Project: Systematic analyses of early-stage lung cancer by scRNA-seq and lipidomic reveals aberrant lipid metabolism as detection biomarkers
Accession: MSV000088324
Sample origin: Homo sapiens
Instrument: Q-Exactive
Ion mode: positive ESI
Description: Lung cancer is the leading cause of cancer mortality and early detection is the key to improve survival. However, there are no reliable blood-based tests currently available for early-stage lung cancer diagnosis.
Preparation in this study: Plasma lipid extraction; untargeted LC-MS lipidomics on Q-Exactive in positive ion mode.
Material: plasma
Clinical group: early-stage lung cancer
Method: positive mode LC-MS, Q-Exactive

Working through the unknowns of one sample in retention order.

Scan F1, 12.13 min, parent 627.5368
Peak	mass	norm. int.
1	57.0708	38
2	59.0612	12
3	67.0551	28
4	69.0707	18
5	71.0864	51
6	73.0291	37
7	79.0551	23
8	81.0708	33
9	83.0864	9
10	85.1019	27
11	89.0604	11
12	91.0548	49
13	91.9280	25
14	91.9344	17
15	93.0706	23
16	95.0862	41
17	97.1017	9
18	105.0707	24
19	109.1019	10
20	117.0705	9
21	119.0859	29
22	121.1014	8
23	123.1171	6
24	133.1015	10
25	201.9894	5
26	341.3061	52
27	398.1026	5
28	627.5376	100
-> Ion formula probably C41H71O4+. (p = 0.51).
Peak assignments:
  m/z 57.0708 C4H9+
  m/z 67.0551 C5H7+
  m/z 69.0707 C5H9+
  m/z 71.0864 C5H11+
  m/z 73.0291 C3H5O2+
  m/z 79.0551 C6H7+
  m/z 81.0708 C6H9+
  m/z 83.0864 C6H11+
  m/z 85.1019 C6H13+
  m/z 91.0548 C7H7+
  m/z 93.0706 C7H9+
  m/z 95.0862 C7H11+
  m/z 97.1017 C7H13+
  m/z 105.0707 C8H9+
  m/z 109.1019 C8H13+
  m/z 117.0705 C9H9+
  m/z 119.0859 C9H11+
  m/z 121.1014 C9H13+
  m/z 123.1171 C9H15+
  m/z 133.1015 C10H13+
  m/z 341.3061 C21H41O3+
  m/z 627.5376 precursor

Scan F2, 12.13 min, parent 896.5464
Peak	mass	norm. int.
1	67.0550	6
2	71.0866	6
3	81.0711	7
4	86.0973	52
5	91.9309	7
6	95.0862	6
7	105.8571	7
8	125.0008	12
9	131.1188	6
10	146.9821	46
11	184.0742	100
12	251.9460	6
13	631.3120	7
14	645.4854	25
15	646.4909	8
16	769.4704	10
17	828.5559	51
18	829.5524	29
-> Small ions: 95.0862 C7H11+, 86.0973 C5H12N+, 81.0711 C6H9+, 71.0866 C5H11+, 67.0550 C5H7+. No formula scored well. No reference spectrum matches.

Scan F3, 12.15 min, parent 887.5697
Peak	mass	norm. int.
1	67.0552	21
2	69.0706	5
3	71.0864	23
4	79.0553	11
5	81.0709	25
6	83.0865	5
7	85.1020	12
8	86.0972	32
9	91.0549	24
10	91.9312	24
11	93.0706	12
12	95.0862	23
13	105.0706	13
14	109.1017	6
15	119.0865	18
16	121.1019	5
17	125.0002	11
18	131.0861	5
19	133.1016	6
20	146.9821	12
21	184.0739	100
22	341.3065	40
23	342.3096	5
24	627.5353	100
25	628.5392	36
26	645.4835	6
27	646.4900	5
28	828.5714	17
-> Small ions: 133.1016 C10H13+, 131.0861 C10H11+, 121.1019 C9H13+, 119.0865 C9H11+, 109.1017 C8H13+, 105.0706 C8H9+, 95.0862 C7H11+, 93.0706 C7H9+, 91.0549 C7H7+, 86.0972 C5H12N+, 85.1020 C6H13+, 83.0865 C6H11+, 81.0709 C6H9+, 79.0553 C6H7+, 71.0864 C5H11+, 67.0552 C5H7+. No formula scored well. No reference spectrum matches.

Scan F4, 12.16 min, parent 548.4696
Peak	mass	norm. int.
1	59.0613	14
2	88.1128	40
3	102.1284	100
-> Small ions: 102.1284 C6H16N+, 88.1128 C5H14N+, 59.0613 C2H7N2+. No formula scored well. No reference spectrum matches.

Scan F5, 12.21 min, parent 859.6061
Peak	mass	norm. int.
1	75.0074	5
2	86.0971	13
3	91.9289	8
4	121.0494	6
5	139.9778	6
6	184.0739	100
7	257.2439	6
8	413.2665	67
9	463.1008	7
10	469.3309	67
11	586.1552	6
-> Likely the lipid PC 42:8 (C50H84NO8P, [M+H]+). The selected precursor is its M+1 isotope peak. (p = 0.81)

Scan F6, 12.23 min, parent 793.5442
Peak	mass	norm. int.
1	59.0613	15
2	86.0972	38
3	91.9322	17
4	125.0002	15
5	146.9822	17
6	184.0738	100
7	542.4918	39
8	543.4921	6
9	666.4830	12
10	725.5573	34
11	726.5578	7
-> Small ions: 86.0972 C5H12N+, 59.0613 C2H7N2+. No formula scored well. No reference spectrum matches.

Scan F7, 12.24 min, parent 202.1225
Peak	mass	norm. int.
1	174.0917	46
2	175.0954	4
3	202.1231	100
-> [M+H]+ of C13H15NO; best candidate, uncertain: 6-ethoxy-2,4-dimethylquinoline, CCOc1ccc2nc(C)cc(C)c2c1. (p = 0.66).
Peak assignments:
  m/z 174.0917 C11H12NO+
  m/z 202.1231 precursor
Chance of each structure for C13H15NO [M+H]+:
  6-ethoxy-2,4-dimethylquinoline, CCOc1ccc2nc(C)cc(C)c2c1: 66%
  something else: 34%

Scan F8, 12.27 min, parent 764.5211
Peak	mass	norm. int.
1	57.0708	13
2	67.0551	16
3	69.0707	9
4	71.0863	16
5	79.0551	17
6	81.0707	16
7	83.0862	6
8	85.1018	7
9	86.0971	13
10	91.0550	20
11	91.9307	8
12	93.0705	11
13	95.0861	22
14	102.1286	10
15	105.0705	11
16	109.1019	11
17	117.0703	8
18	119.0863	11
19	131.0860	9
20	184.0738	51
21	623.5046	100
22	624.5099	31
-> The ion is C43H75NO8P+. (p = 0.99).
Peak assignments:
  m/z 57.0708 C4H9+
  m/z 67.0551 C5H7+
  m/z 69.0707 C5H9+
  m/z 71.0863 C5H11+
  m/z 79.0551 C6H7+
  m/z 81.0707 C6H9+
  m/z 83.0862 C6H11+
  m/z 85.1018 C6H13+
  m/z 86.0971 C5H12N+
  m/z 91.0550 C7H7+
  m/z 93.0705 C7H9+
  m/z 95.0861 C7H11+
  m/z 102.1286 C6H16N+
  m/z 105.0705 C8H9+
  m/z 109.1019 C8H13+
  m/z 117.0703 C9H9+
  m/z 119.0863 C9H11+
  m/z 131.0860 C10H11+
  m/z 184.0738 C5H15NO4P+

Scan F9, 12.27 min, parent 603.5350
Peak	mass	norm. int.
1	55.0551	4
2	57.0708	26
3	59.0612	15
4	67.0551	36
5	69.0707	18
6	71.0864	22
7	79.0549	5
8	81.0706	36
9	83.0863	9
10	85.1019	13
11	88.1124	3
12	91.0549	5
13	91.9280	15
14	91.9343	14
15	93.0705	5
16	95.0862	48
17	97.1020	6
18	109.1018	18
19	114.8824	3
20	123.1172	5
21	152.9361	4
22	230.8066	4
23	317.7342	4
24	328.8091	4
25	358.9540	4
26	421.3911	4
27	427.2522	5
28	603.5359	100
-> Ion formula probably C39H71O4+.
Peak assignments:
  m/z 55.0551 C4H7+
  m/z 57.0708 C4H9+
  m/z 67.0551 C5H7+
  m/z 69.0707 C5H9+
  m/z 71.0864 C5H11+
  m/z 79.0549 C6H7+
  m/z 81.0706 C6H9+
  m/z 83.0863 C6H11+
  m/z 85.1019 C6H13+
  m/z 91.0549 C7H7+
  m/z 93.0705 C7H9+
  m/z 95.0862 C7H11+
  m/z 97.1020 C7H13+
  m/z 109.1018 C8H13+
  m/z 123.1172 C9H15+
  m/z 603.5359 precursor

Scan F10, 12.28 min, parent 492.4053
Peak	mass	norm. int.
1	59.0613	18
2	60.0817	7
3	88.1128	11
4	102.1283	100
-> Ion formula probably C30H54NO4+. (p = 0.65).
Peak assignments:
  m/z 60.0817 C3H10N+
  m/z 88.1128 C5H14N+
  m/z 102.1283 C6H16N+

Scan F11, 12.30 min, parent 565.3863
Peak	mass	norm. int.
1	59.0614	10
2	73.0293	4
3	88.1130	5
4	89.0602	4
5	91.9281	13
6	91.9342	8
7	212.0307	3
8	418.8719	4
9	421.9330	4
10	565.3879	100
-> The ion is C31H58KO6+. This ion alone may not settle the call.

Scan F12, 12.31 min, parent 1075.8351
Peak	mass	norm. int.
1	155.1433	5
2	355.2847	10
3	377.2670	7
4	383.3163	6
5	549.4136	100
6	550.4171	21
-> The ion is C62H116NaO12+. Some main peaks are unassigned, so the spectrum may be mixed.

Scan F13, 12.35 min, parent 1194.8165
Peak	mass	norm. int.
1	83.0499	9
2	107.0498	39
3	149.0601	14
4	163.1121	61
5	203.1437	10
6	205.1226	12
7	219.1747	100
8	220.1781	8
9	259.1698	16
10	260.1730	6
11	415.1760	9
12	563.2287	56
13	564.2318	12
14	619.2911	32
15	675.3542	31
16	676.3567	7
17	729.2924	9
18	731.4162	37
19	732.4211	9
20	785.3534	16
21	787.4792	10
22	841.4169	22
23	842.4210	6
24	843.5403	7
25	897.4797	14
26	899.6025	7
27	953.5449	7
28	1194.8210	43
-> Likely Antioxidant 1010, CC(C)(C)c1cc(CCC(=O)OCC(COC(=O)CCc2cc(C(C)(C)C)c(O)c(C(C)(C)C)c2)(COC(=O)CCc2cc(C(C)(C)C)c(O)c(C(C)(C)C)c2)COC(=O)CCc2cc(C(C)(C)C)c(O)c(C(C)(C)C)c2)cc(C(C)(C)C)c1O (C73H108O12, [M+NH4]+). (p = 0.83).
Peak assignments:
  m/z 83.0499 C5H7O+
  m/z 107.0498 C7H7O+ hydroxybenzyl
  m/z 149.0601 C9H9O2+
  m/z 163.1121 C11H15O+
  m/z 203.1437 C14H19O+
  m/z 205.1226 C13H17O2+
  m/z 219.1747 C15H23O+
  m/z 259.1698 C17H23O2+
  m/z 415.1760 C23H27O7+
  m/z 675.3542 C40H51O9+
  m/z 729.2924 C41H45O12+
  m/z 731.4162 C44H59O9+
  m/z 785.3534 C45H53O12+
  m/z 787.4792 C48H67O9+
  m/z 841.4169 C49H61O12+
  m/z 843.5403 C52H75O9+
  m/z 897.4797 C53H69O12+
  m/z 899.6025 C56H83O9+
  m/z 953.5449 C57H77O12+
  m/z 1194.8210 precursor
Chance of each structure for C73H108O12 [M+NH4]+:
  Antioxidant 1010, CC(C)(C)c1cc(CCC(=O)OCC(COC(=O)CCc2cc(C(C)(C)C)c(O)c(C(C)(C)C)c2)(COC(=O)CCc2cc(C(C)(C)C)c(O)c(C(C)(C)C)c2)COC(=O)CCc2cc(C(C)(C)C)c(O)c(C(C)(C)C)c2)cc(C(C)(C)C)c1O: 83%
  something else: 17%

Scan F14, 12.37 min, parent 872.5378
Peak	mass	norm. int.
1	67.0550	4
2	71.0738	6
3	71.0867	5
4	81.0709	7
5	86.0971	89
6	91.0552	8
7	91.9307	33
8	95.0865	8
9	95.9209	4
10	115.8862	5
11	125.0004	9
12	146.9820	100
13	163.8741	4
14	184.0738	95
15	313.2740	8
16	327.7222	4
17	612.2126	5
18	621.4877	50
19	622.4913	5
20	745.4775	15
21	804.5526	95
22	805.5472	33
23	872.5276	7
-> Small ions: 95.0865 C7H11+, 91.0552 C7H7+, 86.0971 C5H12N+, 81.0709 C6H9+, 71.0867 C5H11+. No formula scored well. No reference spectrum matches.

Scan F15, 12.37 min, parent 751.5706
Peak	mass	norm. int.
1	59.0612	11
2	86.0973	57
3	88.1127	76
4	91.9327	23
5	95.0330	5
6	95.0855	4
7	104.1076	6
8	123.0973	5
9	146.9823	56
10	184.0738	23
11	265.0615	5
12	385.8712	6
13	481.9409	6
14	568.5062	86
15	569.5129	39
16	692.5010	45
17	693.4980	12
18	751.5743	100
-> Ion C41H81N2NaO6P+, likely [M+Na]+ of C41H81N2O6P; structure open. (p = 0.78).
Peak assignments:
  m/z 59.0612 C2H7N2+
  m/z 86.0973 C5H12N+
  m/z 88.1127 C5H14N+
  m/z 95.0855 C7H11+
  m/z 104.1076 C5H14NO+
  m/z 146.9823 C2H5NaO4P+
  m/z 692.5010 C38H72NNaO6P+
  m/z 693.4980 C37H71N2NaO6P+
  m/z 751.5743 precursor

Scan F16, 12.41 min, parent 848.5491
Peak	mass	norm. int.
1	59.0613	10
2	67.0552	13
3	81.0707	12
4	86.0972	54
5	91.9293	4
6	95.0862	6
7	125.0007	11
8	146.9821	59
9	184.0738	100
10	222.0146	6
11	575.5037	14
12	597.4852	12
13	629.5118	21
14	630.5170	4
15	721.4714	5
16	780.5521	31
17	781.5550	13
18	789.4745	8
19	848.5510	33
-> Small ions: 95.0862 C7H11+, 86.0972 C5H12N+, 81.0707 C6H9+, 67.0552 C5H7+, 59.0613 C2H7N2+. No formula scored well. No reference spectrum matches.

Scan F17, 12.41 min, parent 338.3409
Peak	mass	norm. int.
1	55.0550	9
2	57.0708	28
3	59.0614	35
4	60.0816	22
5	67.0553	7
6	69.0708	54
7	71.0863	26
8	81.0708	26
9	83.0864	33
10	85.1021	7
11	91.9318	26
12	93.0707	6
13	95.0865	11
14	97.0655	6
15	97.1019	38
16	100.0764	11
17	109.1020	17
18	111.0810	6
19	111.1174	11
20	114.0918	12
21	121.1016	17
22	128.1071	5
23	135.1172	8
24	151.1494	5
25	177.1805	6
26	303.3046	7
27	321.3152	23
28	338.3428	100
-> Ion C22H44NO+, likely [M+H]+ of C22H43NO; structure open. (p = 0.81).
Peak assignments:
  m/z 55.0550 C4H7+
  m/z 57.0708 C4H9+
  m/z 60.0816 C3H10N+
  m/z 67.0553 C5H7+
  m/z 69.0708 C5H9+
  m/z 71.0863 C5H11+
  m/z 81.0708 C6H9+
  m/z 83.0864 C6H11+
  m/z 85.1021 C6H13+
  m/z 93.0707 C7H9+
  m/z 95.0865 C7H11+
  m/z 97.0655 C6H9O+
  m/z 97.1019 C7H13+
  m/z 100.0764 C5H10NO+
  m/z 109.1020 C8H13+
  m/z 111.0810 C7H11O+
  m/z 111.1174 C8H15+
  m/z 114.0918 C6H12NO+
  m/z 121.1016 C9H13+
  m/z 128.1071 C7H14NO+
  m/z 135.1172 C10H15+
  m/z 151.1494 C11H19+
  m/z 303.3046 C22H39+
  m/z 321.3152 C22H41O+
  m/z 338.3428 precursor

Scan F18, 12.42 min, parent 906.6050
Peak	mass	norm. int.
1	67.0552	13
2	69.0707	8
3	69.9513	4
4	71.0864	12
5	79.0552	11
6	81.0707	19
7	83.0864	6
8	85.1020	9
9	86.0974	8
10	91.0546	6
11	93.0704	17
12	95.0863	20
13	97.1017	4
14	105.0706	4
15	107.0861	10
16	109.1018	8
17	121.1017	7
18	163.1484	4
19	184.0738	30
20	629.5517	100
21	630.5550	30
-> Ion formula probably C47H89NO13P+. (p = 0.58).
Peak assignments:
  m/z 67.0552 C5H7+
  m/z 69.0707 C5H9+
  m/z 71.0864 C5H11+
  m/z 79.0552 C6H7+
  m/z 81.0707 C6H9+
  m/z 83.0864 C6H11+
  m/z 85.1020 C6H13+
  m/z 91.0546 C7H7+
  m/z 93.0704 C7H9+
  m/z 95.0863 C7H11+
  m/z 97.1017 C7H13+
  m/z 105.0706 C8H9+
  m/z 107.0861 C8H11+
  m/z 109.1018 C8H13+
  m/z 121.1017 C9H13+
  m/z 163.1484 C12H19+
  m/z 184.0738 C5H15NO4P+
  m/z 629.5517 C41H73O4+

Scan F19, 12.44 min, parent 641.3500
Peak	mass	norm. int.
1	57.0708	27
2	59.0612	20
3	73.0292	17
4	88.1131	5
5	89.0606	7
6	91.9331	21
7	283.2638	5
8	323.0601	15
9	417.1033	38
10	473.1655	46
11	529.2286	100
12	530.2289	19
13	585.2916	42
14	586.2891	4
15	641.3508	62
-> Mass differences fit C4H8 to 585.2916. Small ions: 89.0606 C4H9O2+, 88.1131 C5H14N+, 73.0292 C3H5O2+, 59.0612 C2H7N2+, 57.0708 C4H9+. No formula scored well. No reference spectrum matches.
